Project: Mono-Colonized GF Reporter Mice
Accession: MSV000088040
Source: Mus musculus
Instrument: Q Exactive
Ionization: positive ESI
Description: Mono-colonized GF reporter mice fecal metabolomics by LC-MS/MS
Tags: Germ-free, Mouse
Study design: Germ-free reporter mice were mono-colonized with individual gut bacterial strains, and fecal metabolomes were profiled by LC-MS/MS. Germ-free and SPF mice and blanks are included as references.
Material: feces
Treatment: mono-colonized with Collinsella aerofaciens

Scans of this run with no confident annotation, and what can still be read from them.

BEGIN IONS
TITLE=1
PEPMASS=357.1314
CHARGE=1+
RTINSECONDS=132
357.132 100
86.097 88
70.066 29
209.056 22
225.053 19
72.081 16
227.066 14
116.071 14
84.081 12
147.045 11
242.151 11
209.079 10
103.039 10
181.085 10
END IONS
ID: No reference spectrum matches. No confident formula. By mass alone: 116.071 C5H10NO2+, 103.039 C4H7O3+, 86.097 C5H12N+, 84.081 C5H10N+, 72.081 C4H10N+, 70.066 C4H8N+. Often a marker: 86.097 (leucine or isoleucine immonium), 70.066 (proline immonium); isomers are possible.

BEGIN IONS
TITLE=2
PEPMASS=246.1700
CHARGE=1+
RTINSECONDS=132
153.055 100
109.065 100 C7H9O+ loss of C5H15NO3
169.086 97 C9H13O3+ loss of C3H11NO
123.081 73
101.060 64 C5H9O2+ loss of C7H15NO2
111.044 49 C6H7O2+ loss of C6H17NO2
183.102 46 C10H15O3+ loss of C2H9NO
121.101 45
211.097 42
170.089 38
110.068 26
193.087 23
113.060 21 C6H9O2+ loss of C6H15NO2
81.070 17 C6H9+ loss of C6H15NO4
END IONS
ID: Likely formula C12H20O4 ([M+NH4]+, ion C12H24NO4+). (p = 0.75)

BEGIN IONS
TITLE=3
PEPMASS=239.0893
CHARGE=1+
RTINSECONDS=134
239.089 100 C10H16NaO5+ precursor
193.084 31 C9H14NaO3+ loss of CH2O2
101.060 18 C5H9O2+ loss of C5H7NaO3
123.081 18
111.044 16 C6H7O2+ loss of C4H9NaO3
139.076 13 C8H11O2+ loss of C2H5NaO3
89.060 9 C4H9O2+ loss of C6H7NaO3
181.086 9 C10H13O3+ loss of H3NaO2
221.079 7 C10H14NaO4+ loss of H2O
121.101 5
151.074 5
97.065 5 C6H9O+ loss of C4H7NaO4
107.086 5 C8H11+ loss of C2H5NaO5
109.065 4 C7H9O+ loss of C3H7NaO4
END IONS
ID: Tentative composition C10H16NaO5+. A better scan would help confirm this. (p = 0.73)

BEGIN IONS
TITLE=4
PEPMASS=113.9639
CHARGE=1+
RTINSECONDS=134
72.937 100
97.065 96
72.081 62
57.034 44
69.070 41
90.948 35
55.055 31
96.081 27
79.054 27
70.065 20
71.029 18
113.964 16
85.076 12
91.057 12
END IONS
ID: Likely iron adduct ion: FeC2H4NO+. A better scan would help confirm this. (p = 0.95)

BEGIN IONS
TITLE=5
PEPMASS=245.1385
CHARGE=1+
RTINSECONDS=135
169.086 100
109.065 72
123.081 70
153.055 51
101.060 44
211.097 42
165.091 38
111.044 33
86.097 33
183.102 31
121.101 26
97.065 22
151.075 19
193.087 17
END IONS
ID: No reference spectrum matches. No confident formula. By mass alone: 111.044 C6H7O2+, 109.065 C7H9O+, 101.060 C5H9O2+, 97.065 C6H9O+, 86.097 C5H12N+. Often a marker: 86.097 (leucine or isoleucine immonium); isomers are possible.

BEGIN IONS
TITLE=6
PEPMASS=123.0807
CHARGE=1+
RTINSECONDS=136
123.081 100
95.086 23 C7H11+ loss of CO
79.018 11 C5H3O+ loss of C3H8
67.055 11 C5H7+ loss of C3H4O
88.023 7
81.070 7 C6H9+ loss of C2H2O
100.024 6
97.065 6 C6H9O+ loss of C2H2
95.049 4 C6H7O+ loss of C2H4
96.045 4
56.965 4
70.013 4
79.054 2 C6H7+ loss of C2H4O
93.070 2 C7H9+ loss of CH2O
END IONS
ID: Likely formula C8H10O ([M+H]+, ion C8H11O+). (p = 0.85)

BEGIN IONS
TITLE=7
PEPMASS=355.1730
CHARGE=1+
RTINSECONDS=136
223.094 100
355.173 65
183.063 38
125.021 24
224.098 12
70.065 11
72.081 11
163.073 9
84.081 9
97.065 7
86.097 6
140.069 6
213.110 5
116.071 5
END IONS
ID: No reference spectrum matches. No confident formula. By mass alone: 116.071 C5H10NO2+, 97.065 C6H9O+, 86.097 C5H12N+, 84.081 C5H10N+, 72.081 C4H10N+, 70.065 C4H8N+.

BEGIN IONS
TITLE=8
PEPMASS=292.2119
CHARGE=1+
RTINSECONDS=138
97.065 100 C6H9O+ loss of C8H21NO4
123.081 99
99.044 96 C5H7O2+ loss of C9H23NO3
115.076 84 C6H11O2+ loss of C8H19NO3
131.071 77 C6H11O3+ loss of C8H19NO2
111.081 56 C7H11O+ loss of C7H19NO4
101.060 55 C5H9O2+ loss of C9H21NO3
169.086 54
211.133 51 C12H19O3+ loss of C2H11NO2
109.065 43 C7H9O+ loss of C7H21NO4
113.060 33 C6H9O2+ loss of C8H21NO3
153.091 32 C9H13O2+ loss of C5H17NO3
95.086 28 C7H11+ loss of C7H19NO5
85.029 28 C4H5O2+
END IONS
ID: Tentative composition C14H30NO5+. This ion alone may not settle the call. (p = 0.53)
